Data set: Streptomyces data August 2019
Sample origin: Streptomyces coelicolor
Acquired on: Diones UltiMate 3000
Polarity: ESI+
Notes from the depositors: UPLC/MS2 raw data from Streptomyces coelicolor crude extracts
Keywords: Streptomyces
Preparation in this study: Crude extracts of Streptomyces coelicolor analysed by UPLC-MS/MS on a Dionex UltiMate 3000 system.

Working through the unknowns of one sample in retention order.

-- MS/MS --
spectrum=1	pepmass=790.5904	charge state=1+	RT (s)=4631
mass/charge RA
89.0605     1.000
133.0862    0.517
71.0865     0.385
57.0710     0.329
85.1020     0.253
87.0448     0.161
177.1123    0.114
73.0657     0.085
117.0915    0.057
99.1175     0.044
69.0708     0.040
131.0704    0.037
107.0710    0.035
Ion C39H84NO14+, likely [M+NH4]+ of C39H80O14; structure open. Estimated probability 0.90.
Ranked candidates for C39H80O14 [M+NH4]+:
26% CCCCCCCCCCCCCOCCOCCOCCOCCOCCOCCOCCOCCOCCOCCOCCOCCOCCO
5% CC(C)CCCCCCCCCCOCCOCCOCCOCCOCCOCCOCCOCCOCCOCCOCCOCCOCCO
69% none of these
Assigned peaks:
57.0710 = C4H9+
69.0708 = C5H9+
71.0865 = C5H11+
73.0657 = C4H9O+
85.1020 = C6H13+
87.0448 = C4H7O2+
89.0605 = C4H9O2+
99.1175 = C7H15+
117.0915 = C6H13O2+
133.0862 = C6H13O3+
177.1123 = C8H17O4+

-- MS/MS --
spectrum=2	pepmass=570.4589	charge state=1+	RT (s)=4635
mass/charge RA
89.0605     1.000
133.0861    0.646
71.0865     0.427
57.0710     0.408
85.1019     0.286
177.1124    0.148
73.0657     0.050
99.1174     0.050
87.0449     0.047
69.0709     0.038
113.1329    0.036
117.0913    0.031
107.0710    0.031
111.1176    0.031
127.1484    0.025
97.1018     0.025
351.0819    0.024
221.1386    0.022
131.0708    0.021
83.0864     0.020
[M+NH4]+ of C29H60O9; a weak lead is CCCCCCCCCCCCCOCCOCCOCCOCCOCCOCCOCCOCCO or something close to it. Estimated probability 0.52.
Ranked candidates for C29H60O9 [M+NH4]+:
41% CCCCCCCCCCCCCOCCOCCOCCOCCOCCOCCOCCOCCO
10% CC(C)CCCCCCCCCCOCCOCCOCCOCCOCCOCCOCCOCCO
49% none of these
Assigned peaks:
57.0710 = C4H9+
71.0865 = C5H11+
73.0657 = C4H9O+
85.1019 = C6H13+
87.0449 = C4H7O2+
89.0605 = C4H9O2+
99.1174 = C7H15+
133.0861 = C6H13O3+
177.1124 = C8H17O4+

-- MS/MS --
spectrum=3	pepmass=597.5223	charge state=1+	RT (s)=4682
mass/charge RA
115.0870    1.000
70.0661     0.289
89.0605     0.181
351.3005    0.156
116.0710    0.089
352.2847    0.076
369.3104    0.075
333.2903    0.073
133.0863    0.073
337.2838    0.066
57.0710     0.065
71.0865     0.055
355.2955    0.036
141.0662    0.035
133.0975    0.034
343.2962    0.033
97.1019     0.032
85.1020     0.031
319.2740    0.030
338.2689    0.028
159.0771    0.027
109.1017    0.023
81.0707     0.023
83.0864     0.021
Ion C35H69N2O5+, likely [M+H]+ of C35H68N2O5; structure open. Estimated probability 0.97.
Ranked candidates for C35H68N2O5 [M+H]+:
10% CCCCCCCCCCCCC(CC(=O)NC(CCCN)C(=O)O)OC(=O)CCCCCCCCCCCC(C)C (in silico)
5% CC(C)CCCCCCCCCCCC(=O)OC(CCCCCCCCCC(C)C)CC(=O)NC(CCCN)C(=O)O (in silico)
3% CCCCCCCCCCCCCCC(=O)OC(CCCCCCC)CCCCCCC(=O)NC(CCCN)C(=O)O
3% 5-amino-2-(9-undecanoyloxynonadecanoylamino)pentanoic acid, CCCCCCCCCCC(=O)OC(CCCCCCCCCC)CCCCCCCC(=O)NC(CCCN)C(=O)O
79% none of these
Assigned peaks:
57.0710 = C4H9+
70.0661 = C4H8N+
71.0865 = C5H11+
115.0870 = C5H11N2O+
116.0710 = C5H10NO2+

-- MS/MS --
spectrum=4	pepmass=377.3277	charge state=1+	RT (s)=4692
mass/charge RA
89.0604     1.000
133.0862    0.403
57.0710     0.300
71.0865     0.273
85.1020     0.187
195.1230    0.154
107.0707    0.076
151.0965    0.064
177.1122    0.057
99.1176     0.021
[M+H]+ of C21H44O5; a weak lead is 2-[2-[2-(2-tridecoxyethoxy)ethoxy]ethoxy]ethanol, CCCCCCCCCCCCCOCCOCCOCCOCCO or something close to it. Class: Organooxygen compounds. Estimated probability 0.58.
Ranked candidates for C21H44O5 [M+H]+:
58% 2-[2-[2-(2-tridecoxyethoxy)ethoxy]ethoxy]ethanol, CCCCCCCCCCCCCOCCOCCOCCOCCO
42% none of these
Assigned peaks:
57.0710 = C4H9+
71.0865 = C5H11+
85.1020 = C6H13+
107.0707 = C4H11O3+
151.0965 = C6H15O4+
195.1230 = C8H19O5+

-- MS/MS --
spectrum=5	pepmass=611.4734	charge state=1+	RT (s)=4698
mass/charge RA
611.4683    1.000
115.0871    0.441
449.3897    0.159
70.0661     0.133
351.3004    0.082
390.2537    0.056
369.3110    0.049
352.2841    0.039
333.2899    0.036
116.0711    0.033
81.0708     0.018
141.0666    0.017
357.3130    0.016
Low-mass fragments fit 116.0711 C5H10NO2+, 115.0871 C5H11N2O+, 70.0661 C4H8N+. Possible markers: 70.0661 (proline immonium).

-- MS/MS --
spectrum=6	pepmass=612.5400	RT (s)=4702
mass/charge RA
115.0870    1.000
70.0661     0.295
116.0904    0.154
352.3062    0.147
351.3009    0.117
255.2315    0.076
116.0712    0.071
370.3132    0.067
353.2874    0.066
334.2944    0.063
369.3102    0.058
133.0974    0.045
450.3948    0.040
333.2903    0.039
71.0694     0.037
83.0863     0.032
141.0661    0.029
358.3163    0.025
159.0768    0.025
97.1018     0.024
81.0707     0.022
Ion C36H71N2O5+, likely [M+H]+ of C36H70N2O5; structure open. The selected precursor is its M+1 isotope peak. Estimated probability 0.93.

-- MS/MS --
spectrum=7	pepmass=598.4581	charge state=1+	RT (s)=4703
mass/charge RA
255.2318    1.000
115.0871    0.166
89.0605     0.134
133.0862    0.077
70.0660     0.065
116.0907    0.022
Low-mass fragments fit 115.0871 C5H11N2O+, 89.0605 C4H9O2+, 70.0660 C4H8N+.

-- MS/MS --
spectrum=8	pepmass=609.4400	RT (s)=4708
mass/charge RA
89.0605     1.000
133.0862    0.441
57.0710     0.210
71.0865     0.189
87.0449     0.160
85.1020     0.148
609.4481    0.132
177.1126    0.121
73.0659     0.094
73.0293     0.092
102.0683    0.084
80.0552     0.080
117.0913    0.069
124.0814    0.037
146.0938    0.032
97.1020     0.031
Ranked ion formulas (unconfirmed): C35H61O8+ (78% of fragment height). Low-mass fragments fit 89.0605 C4H9O2+, 87.0449 C4H7O2+, 85.1020 C6H13+, 73.0659 C4H9O+, 73.0293 C3H5O2+, 71.0865 C5H11+. Possible markers: 89.0605 (polyethylene glycol unit).

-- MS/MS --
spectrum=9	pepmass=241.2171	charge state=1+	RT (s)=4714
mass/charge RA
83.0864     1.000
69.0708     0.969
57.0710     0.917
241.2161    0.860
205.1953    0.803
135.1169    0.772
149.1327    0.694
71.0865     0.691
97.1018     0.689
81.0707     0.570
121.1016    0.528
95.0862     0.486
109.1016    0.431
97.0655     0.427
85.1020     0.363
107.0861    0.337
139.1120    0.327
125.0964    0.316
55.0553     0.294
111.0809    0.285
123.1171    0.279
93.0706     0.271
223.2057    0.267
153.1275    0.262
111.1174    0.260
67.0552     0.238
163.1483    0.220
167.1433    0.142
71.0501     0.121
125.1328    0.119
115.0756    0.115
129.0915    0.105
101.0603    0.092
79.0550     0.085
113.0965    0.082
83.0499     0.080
Mass differences fit 2 H2O to 205.1953. Low-mass fragments fit 129.0915 C7H13O2+, 125.1328 C9H17+, 123.1171 C9H15+, 113.0965 C7H13O+, 111.1174 C8H15+, 111.0809 C7H11O+, 109.1016 C8H13+, 101.0603 C5H9O2+, 97.1018 C7H13+, 97.0655 C6H9O+, 95.0862 C7H11+, 85.1020 C6H13+, 83.0864 C6H11+, 83.0499 C5H7O+, 81.0707 C6H9+, 71.0865 C5H11+, 71.0501 C4H7O+, 69.0708 C5H9+, 67.0552 C5H7+.

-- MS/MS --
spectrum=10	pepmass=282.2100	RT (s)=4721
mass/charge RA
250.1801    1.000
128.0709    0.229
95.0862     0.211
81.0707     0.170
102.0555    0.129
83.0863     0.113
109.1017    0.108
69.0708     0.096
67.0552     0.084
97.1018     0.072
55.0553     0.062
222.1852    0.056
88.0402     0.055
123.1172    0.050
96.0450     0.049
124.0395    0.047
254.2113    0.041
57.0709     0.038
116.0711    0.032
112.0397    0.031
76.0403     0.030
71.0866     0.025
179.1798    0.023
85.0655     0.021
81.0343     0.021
Low-mass fragments fit 81.0707 C6H9+, 69.0708 C5H9+, 67.0552 C5H7+.

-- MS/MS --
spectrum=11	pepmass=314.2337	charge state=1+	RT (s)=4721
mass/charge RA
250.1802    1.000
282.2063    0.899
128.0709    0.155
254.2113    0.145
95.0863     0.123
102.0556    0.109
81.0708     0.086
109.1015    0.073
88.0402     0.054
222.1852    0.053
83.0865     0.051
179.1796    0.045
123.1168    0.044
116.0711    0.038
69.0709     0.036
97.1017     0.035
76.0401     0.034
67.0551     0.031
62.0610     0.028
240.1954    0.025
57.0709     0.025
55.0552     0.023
Best ion formula, uncertain: C17H32NO4+.

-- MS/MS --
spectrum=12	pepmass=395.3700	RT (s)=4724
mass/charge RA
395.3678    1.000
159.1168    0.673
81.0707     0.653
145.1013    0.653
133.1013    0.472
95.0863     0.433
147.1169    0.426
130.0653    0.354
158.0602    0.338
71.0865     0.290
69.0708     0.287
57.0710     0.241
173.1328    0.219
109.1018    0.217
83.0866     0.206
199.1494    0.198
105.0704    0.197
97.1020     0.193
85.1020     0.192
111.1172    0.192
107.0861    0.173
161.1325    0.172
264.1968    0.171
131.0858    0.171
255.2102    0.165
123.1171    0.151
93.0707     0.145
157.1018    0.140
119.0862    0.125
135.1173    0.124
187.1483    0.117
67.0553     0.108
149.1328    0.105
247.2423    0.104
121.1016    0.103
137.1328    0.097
Ion C29H47+, likely [M+H-2H2O]+ of C29H50O2; structure open. Class: Steroids and steroid derivatives. Estimated probability 0.85.
Assigned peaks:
57.0710 = C4H9+
67.0553 = C5H7+
69.0708 = C5H9+
71.0865 = C5H11+
81.0707 = C6H9+
83.0866 = C6H11+
85.1020 = C6H13+
93.0707 = C7H9+
95.0863 = C7H11+
97.1020 = C7H13+
105.0704 = C8H9+
107.0861 = C8H11+
109.1018 = C8H13+
111.1172 = C8H15+
119.0862 = C9H11+
121.1016 = C9H13+
123.1171 = C9H15+
131.0858 = C10H11+
133.1013 = C10H13+
135.1173 = C10H15+
137.1328 = C10H17+
145.1013 = C11H13+
147.1169 = C11H15+
149.1328 = C11H17+
157.1018 = C12H13+
161.1325 = C12H17+
173.1328 = C13H17+
199.1494 = C15H19+
395.3678 = precursor

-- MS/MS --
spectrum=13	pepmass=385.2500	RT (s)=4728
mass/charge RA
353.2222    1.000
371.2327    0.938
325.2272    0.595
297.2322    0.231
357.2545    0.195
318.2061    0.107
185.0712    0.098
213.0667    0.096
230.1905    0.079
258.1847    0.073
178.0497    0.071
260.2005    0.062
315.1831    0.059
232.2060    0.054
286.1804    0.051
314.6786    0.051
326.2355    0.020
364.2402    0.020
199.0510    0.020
Best ion formula, uncertain: C23H33N2O3+.

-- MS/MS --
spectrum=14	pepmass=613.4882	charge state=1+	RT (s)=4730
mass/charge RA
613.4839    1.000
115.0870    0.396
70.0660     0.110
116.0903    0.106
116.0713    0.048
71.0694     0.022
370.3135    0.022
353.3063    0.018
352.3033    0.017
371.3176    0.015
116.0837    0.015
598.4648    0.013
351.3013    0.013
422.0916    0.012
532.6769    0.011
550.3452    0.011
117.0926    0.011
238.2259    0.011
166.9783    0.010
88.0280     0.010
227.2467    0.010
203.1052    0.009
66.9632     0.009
Low-mass fragments fit 116.0713 C5H10NO2+, 115.0870 C5H11N2O+, 70.0660 C4H8N+. Possible markers: 70.0660 (proline immonium).

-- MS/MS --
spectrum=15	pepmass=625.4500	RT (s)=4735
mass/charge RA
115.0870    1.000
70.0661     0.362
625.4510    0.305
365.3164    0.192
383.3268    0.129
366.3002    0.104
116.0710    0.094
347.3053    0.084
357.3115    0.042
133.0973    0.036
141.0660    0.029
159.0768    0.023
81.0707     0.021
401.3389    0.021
Low-mass fragments fit 116.0710 C5H10NO2+, 115.0870 C5H11N2O+, 70.0661 C4H8N+. Possible markers: 70.0661 (proline immonium).

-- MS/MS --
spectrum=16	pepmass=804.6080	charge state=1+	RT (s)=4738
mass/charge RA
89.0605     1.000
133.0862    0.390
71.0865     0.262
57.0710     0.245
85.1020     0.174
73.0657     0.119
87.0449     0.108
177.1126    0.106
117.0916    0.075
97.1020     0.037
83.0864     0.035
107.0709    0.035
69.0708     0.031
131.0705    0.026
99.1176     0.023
[M+NH4]+ of C40H82O14; a weak lead is CCCCCCCCCCCCCCOCCOCCOCCOCCOCCOCCOCCOCCOCCOCCOCCOCCOCCO or something close to it. Estimated probability 0.52.
Ranked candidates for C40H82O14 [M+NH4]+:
52% CCCCCCCCCCCCCCOCCOCCOCCOCCOCCOCCOCCOCCOCCOCCOCCOCCOCCO
48% none of these
Assigned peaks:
57.0710 = C4H9+
71.0865 = C5H11+
73.0657 = C4H9O+
85.1020 = C6H13+
87.0449 = C4H7O2+
89.0605 = C4H9O2+
117.0916 = C6H13O2+
133.0862 = C6H13O3+
177.1126 = C8H17O4+
